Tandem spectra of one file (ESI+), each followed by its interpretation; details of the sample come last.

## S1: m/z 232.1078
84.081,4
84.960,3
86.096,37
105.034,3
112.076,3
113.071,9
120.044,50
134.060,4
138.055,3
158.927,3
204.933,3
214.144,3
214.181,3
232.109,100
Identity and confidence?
Ion formula probably C12H14N3O2+. A better scan would help confirm this. (p = 0.69). Retention time: 2.6 min.
Peak assignments: 84.081: C5H10N+; 105.034: C7H5O+; 112.076: C6H10NO+; 113.071: C5H9N2O+; 120.044: C7H6NO+; 134.060: C8H8NO+ (C4H6N2O lost); 138.055: C7H8NO2+ (C5H6N2 lost); 232.109: C12H14N3O2+ precursor
Candidates for C12H13N3O2 [M+H]+, with the chance of each: 0.14 Farampator, O=C(c1ccc2nonc2c1)N1CCCCC1; 0.86 something else

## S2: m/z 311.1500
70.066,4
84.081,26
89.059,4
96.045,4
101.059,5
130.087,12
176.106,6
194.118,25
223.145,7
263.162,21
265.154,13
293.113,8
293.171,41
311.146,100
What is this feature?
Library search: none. No confident formula. Fragments with one fitting formula: 130.087 C6H12NO2+, 96.045 C5H6NO+, 89.059 C4H9O2+, 84.081 C5H10N+, 70.066 C4H8N+. Retention time: 2.6 min.

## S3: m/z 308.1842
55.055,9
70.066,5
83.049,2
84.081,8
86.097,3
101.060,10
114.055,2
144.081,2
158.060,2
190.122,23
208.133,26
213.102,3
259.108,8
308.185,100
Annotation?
Ion formula probably C17H26NO4+. (p = 0.77). Retention time: 2.6 min.
Peak assignments: 55.055: C4H7+; 70.066: C4H8N+; 83.049: C5H7O+; 84.081: C5H10N+; 86.097: C5H12N+; 101.060: C5H9O2+; 114.055: C5H8NO2+; 144.081: C10H10N+; 158.060: C10H8NO+; 190.122: C12H16NO+; 208.133: C12H18NO2+; 308.185: C17H26NO4+ precursor

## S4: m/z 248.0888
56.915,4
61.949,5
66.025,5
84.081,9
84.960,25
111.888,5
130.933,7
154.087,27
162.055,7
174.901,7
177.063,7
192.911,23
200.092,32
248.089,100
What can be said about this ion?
Ion formula probably C11H15NNaO4+. Another ion of the same compound would help confirm this. Retention time: 2.6 min.

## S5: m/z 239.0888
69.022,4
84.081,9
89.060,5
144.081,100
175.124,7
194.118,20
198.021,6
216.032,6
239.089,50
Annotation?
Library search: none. No confident formula. Fragments with one fitting formula: 144.081 C10H10N+, 84.081 C5H10N+. Retention time: 2.6 min.

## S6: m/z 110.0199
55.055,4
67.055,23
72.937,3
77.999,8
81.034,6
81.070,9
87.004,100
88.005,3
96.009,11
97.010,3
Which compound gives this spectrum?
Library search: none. No confident formula. Retention time: 2.6 min.

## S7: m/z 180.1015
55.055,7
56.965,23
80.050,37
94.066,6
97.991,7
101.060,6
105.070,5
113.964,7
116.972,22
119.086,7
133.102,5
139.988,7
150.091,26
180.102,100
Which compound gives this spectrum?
Ion formula probably C10H14NO2+. (p = 0.57). Retention time: 2.6 min.
Peak assignments: 55.055: C4H7+; 80.050: C5H6N+; 94.066: C6H8N+ (C4H6O2 lost); 101.060: C5H9O2+ (C5H5N lost); 105.070: C8H9+ (C2H5NO2 lost); 119.086: C9H11+ (CH3NO2 lost); 150.091: C9H12NO+ (CH2O lost); 180.102: C10H14NO2+ precursor
Candidates for C10H14NO2 [M]+, with the chance of each: 0.22 carboxybutylpyridinium, O=C(O)CCCC[n+]1ccccc1; 0.78 something else

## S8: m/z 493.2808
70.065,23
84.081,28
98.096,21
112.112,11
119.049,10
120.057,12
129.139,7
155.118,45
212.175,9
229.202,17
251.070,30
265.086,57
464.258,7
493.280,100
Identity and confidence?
Tentatively O=C1C2c3cc(ccc3OC2c2ccc(O)cc2)C2CC(O)=NCCCN1CCCCNCCCN2 or a related isomer (C28H36N4O4, [M+H]+). (p = 0.51). Retention time: 2.6 min.
Peak assignments: 70.065: C4H8N+; 84.081: C5H10N+; 98.096: C6H12N+; 112.112: C7H14N+; 119.049: C8H7O+; 120.057: C8H8O+•; 129.139: C7H17N2+; 155.118: C8H15N2O+; 212.175: C11H22N3O+; 229.202: C11H25N4O+; 251.070: C16H11O3+; 265.086: C17H13O3+; 493.280: C28H37N4O4+ precursor
Candidates for C28H36N4O4 [M+H]+, with the chance of each: 0.37 O=C1C2c3cc(ccc3OC2c2ccc(O)cc2)C2CC(O)=NCCCN1CCCCNCCCN2; 0.06 O=C1CC2NCCCNCCCCN(CCCN1)C(=O)C=Cc1ccc(O)c(c1)Oc1ccc2cc1; 0.04 O=C1CC2NCCCCNCCCN(CCCN1)C(=O)C1c3cc2ccc3OC1c1ccc(O)cc1; 0.04 O=C1CC2NCCCNCCCCN(CCCN1)C(=O)C1c3c(cccc32)OC1c1ccc(O)cc1; 0.49 something else

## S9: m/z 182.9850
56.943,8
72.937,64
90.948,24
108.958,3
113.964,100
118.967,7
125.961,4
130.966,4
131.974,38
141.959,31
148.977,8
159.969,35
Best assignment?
Reads as inorganic or metal-containing ion. (p = 0.80). Retention time: 2.6 min.

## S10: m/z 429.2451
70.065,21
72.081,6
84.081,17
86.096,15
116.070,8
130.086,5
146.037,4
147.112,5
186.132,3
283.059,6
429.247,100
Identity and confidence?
Ion formula probably C18H33N6O6+. The call may need more than this one scan. (p = 0.56). Retention time: 2.6 min.
Peak assignments: 70.065: C4H8N+; 72.081: C4H10N+; 84.081: C5H10N+; 86.096: C5H12N+; 116.070: C5H10NO2+; 130.086: C6H12NO2+; 147.112: C6H15N2O2+; 429.247: C18H33N6O6+ precursor

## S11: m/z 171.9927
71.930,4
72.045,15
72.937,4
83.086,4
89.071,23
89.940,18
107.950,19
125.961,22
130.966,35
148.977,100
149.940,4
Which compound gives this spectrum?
Reads as inorganic or metal-containing ion. (p = 0.80). Retention time: 2.7 min.

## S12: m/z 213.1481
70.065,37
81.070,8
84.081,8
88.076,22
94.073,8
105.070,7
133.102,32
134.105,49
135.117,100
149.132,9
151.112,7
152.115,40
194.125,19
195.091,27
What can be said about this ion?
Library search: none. No confident formula. Fragments with one fitting formula: 149.132 C11H17+, 135.117 C10H15+, 81.070 C6H9+. Retention time: 2.7 min.

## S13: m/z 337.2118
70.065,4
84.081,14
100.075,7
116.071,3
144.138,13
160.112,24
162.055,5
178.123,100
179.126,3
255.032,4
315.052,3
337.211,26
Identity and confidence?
Likely formula C18H28N2O4 ([M+H]+, ion C18H29N2O4+). (p = 0.81). Retention time: 2.7 min.
Peak assignments: 70.065: C4H8N+; 84.081: C5H10N+; 100.075: C5H10NO+; 144.138: C8H18NO+; 160.112: C11H14N+; 162.055: C9H8NO2+; 178.123: C11H16NO+; 337.211: C18H29N2O4+ precursor

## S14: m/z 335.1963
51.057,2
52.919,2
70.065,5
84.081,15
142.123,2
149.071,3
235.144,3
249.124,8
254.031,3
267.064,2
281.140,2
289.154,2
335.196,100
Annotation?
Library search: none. Formula candidates: C18H27N2O4+ (score 0.67, explains 74%). Top candidate: [M+H]+ of C18H26N2O4. If C18H27N2O4+: main product ions: 289.154 C16H21N2O3+, 249.124 C13H17N2O3+, 235.144 C13H19N2O2+, 149.071 C8H9N2O+, 142.123 C8H16NO+, 84.081 C5H10N+, 70.065 C4H8N+. Retention time: 2.7 min.

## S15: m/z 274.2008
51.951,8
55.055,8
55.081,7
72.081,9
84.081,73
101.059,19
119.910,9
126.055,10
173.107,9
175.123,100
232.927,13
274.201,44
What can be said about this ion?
The ion is C14H28NO4+. A better scan would help confirm this. Retention time: 2.7 min.

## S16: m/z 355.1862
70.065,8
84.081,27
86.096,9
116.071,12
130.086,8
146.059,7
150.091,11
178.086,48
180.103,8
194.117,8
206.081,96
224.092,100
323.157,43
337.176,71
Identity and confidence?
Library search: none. Formula candidates: C17H27N2O6+ (score 0.68, explains 77%). Top candidate: [M+H]+ of C17H26N2O6. If C17H27N2O6+: peaks explained: 337.176 C17H25N2O5+, 224.092 C11H14NO4+, 206.081 C11H12NO3+, 194.117 C11H16NO2+, 180.103 C10H14NO2+, 178.086 C10H12NO2+, 150.091 C9H12NO+, 130.086 C6H12NO2+, 116.071 C5H10NO2+, 86.096 C5H12N+, 84.081 C5H10N+, 70.065 C4H8N+. Precursor loses H2O to 337.176. Retention time: 2.8 min.

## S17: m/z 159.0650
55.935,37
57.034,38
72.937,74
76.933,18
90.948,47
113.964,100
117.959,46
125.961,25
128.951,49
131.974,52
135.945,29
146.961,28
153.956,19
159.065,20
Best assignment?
Ion formula probably C7H11O4+. A better scan would help confirm this. Much of the strong signal is not assigned to this ion. Retention time: 2.8 min.

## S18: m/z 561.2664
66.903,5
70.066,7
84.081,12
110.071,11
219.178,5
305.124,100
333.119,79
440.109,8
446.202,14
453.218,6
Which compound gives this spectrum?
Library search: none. No confident formula. Fragments with one fitting formula: 84.081 C5H10N+, 70.066 C4H8N+. Retention time: 2.8 min.

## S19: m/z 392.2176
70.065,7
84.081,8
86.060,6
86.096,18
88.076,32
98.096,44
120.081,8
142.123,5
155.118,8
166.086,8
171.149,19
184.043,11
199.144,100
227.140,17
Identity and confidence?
Ion formula probably C20H30N3O5+. (p = 0.62). Retention time: 2.8 min.
Peak assignments: 70.065: C4H8N+; 84.081: C5H10N+; 86.060: C4H8NO+; 86.096: C5H12N+; 88.076: C4H10NO+; 98.096: C6H12N+; 120.081: C8H10N+; 142.123: C8H16NO+; 155.118: C8H15N2O+; 166.086: C9H12NO2+; 171.149: C9H19N2O+; 199.144: C10H19N2O2+; 227.140: C11H19N2O3+

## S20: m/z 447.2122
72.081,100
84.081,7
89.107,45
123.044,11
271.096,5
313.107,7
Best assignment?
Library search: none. Formula candidates: C23H31N2O7+ (score 0.72, explains 82%). If C23H31N2O7+: assigned ions: 313.107 C18H17O5+, 271.096 C16H15O4+, 123.044 C7H7O2+, 89.107 C4H13N2+, 84.081 C5H10N+, 72.081 C4H10N+. Retention time: 2.8 min.

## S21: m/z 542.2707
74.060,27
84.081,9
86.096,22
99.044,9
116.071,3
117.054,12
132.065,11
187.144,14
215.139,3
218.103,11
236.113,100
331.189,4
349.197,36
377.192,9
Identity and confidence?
Likely formula C25H39N3O10 ([M+H]+, ion C25H40N3O10+). Class: Carboxylic acids and derivatives. (p = 0.90). Retention time: 2.8 min.
Peak assignments: 74.060: C3H8NO+; 84.081: C5H10N+; 86.096: C5H12N+; 99.044: C5H7O2+; 117.054: C5H9O3+; 132.065: C5H10NO3+; 187.144: C9H19N2O2+; 218.103: C9H16NO5+; 236.113: C9H18NO6+; 331.189: C20H27O4+; 349.197: C15H29N2O7+; 377.192: C16H29N2O8+
Candidates for C25H39N3O10 [M+H]+, with the chance of each: 0.07 CC(C)CC(NC(=O)C(NCC(=O)C(O)C(O)C(O)CO)C(C)O)C(=O)NC(Cc1ccccc1)C(=O)O (in silico); 0.05 CCC(C)C(NC(=O)C(NCC(=O)C(O)C(O)C(O)CO)C(C)O)C(=O)NC(Cc1ccccc1)C(=O)O (in silico); 0.88 something else

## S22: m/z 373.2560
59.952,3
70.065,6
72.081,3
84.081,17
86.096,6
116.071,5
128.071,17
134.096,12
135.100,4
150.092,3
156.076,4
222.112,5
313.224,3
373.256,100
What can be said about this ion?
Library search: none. No confident formula. Fragments with one fitting formula: 156.076 C6H10N3O2+, 150.092 C9H12NO+, 134.096 C9H12N+, 116.071 C5H10NO2+, 86.096 C5H12N+, 84.081 C5H10N+, 72.081 C4H10N+, 70.065 C4H8N+. Retention time: 2.8 min.

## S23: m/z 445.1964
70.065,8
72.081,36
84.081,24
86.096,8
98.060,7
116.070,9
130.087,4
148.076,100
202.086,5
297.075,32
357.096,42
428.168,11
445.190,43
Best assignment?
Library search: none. Formula candidates: C23H29N2O7+ (score 0.88, explains 96%). If C23H29N2O7+: assigned ions: 428.168 C23H26NO7+, 357.096 C19H17O7+, 297.075 C17H13O5+, 202.086 C12H12NO2+, 148.076 C9H10NO+, 116.070 C5H10NO2+, 98.060 C5H8NO+, 86.096 C5H12N+, 84.081 C5H10N+, 72.081 C4H10N+, 70.065 C4H8N+. Retention time: 2.8 min.

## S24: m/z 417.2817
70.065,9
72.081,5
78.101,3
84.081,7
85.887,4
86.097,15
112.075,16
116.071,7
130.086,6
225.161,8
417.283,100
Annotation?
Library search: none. No confident formula. Fragments with one fitting formula: 116.071 C5H10NO2+, 86.097 C5H12N+, 84.081 C5H10N+, 72.081 C4H10N+, 70.065 C4H8N+. Retention time: 2.8 min.

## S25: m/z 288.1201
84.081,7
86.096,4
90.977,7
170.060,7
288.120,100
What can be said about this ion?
Ion formula probably C14H19NNaO4+. (p = 0.59). Retention time: 2.8 min.
Peak assignments: 84.081: C5H10N+; 86.096: C5H12N+; 170.060: C11H8NO+; 288.120: C14H19NNaO4+ precursor

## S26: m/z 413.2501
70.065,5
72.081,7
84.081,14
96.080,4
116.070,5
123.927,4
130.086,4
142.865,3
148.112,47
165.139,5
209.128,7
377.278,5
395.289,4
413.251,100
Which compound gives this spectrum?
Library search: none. Formula candidates: C18H33N6O5+ (score 0.12, explains 63%). Fragments with one fitting formula: 165.139 C10H17N2+, 148.112 C10H14N+, 116.070 C5H10NO2+, 96.080 C6H10N+, 84.081 C5H10N+, 72.081 C4H10N+, 70.065 C4H8N+. Retention time: 2.8 min.

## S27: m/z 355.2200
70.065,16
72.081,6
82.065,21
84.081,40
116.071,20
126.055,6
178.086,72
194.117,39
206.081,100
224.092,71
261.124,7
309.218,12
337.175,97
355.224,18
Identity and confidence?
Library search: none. No confident formula. Fragments with one fitting formula: 116.071 C5H10NO2+, 84.081 C5H10N+, 82.065 C5H8N+, 72.081 C4H10N+, 70.065 C4H8N+. Retention time: 2.9 min.

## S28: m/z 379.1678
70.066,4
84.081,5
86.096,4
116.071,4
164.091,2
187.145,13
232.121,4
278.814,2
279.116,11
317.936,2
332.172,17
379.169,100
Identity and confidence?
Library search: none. Formula candidates: C19H27N2O4S+ (score 0.43, explains 82%). Fragments with one fitting formula: 116.071 C5H10NO2+, 86.096 C5H12N+, 84.081 C5H10N+, 70.066 C4H8N+. Retention time: 2.9 min.

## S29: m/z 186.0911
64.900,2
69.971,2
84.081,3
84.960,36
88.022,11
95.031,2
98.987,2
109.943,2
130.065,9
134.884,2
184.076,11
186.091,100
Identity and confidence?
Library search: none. No confident formula. Fragments with one fitting formula: 130.065 C9H8N+, 84.081 C5H10N+. Retention time: 2.9 min.

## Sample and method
Sample origin: Rattus norvegicus
MS platform: Q Exactive
Preparation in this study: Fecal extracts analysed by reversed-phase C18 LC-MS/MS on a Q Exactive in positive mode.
Treatment: prebiotic diet
Material: feces
Project: ONR Primary - Rat - fecal
